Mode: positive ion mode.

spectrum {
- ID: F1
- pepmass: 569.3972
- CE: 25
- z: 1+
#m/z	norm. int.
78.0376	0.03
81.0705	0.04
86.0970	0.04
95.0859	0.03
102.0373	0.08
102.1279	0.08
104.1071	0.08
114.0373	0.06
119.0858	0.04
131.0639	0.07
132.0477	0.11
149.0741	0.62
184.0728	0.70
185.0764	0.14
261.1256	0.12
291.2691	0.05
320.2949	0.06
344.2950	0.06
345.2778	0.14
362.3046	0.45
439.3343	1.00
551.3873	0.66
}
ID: Precursor loses H2O to 551.3873. Fragments with one fitting formula: 104.1071 C5H14NO+, 102.1279 C6H16N+. Tentative formulas, best first: C31H57N2O5S+ (87% of fragment height). Elutes at 231 s.

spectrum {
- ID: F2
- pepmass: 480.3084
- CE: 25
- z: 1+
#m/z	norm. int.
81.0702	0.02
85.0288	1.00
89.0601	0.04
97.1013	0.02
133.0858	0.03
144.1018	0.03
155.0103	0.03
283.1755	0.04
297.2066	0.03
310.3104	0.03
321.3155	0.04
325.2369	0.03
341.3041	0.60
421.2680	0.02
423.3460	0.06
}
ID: Tentative formulas, best first: C23H47NO7P+ (86% of fragment height). If right, neutral C23H46NO7P, [M+H]+. Assuming C23H47NO7P+: main product ions: 341.3041 C21H41O3+, 89.0601 C4H9O2+, 85.0288 C4H5O2+. Elutes at 231 s.

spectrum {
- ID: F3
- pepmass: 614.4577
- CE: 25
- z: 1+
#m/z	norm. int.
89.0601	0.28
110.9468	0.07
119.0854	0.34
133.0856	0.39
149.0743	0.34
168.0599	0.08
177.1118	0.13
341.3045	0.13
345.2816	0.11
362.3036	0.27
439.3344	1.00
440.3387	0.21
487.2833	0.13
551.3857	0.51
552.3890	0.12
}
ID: Fragments with one fitting formula: 119.0854 C9H11+, 89.0601 C4H9O2+. Elutes at 231 s.

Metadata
Source: Mus musculus
Instrument: Thermo Q Exactive Plus Orbitrap
Run details: method: positive mode, reversed phase C18; material: liver; genotype: wild type; time: 3 h NAC; treatment: 24 h fasting then N-acetylcysteine; chromatography: Reversed phase; ACQUITY UPLC CSH C18 (100 x 2.1mm,1.7um)
Dataset: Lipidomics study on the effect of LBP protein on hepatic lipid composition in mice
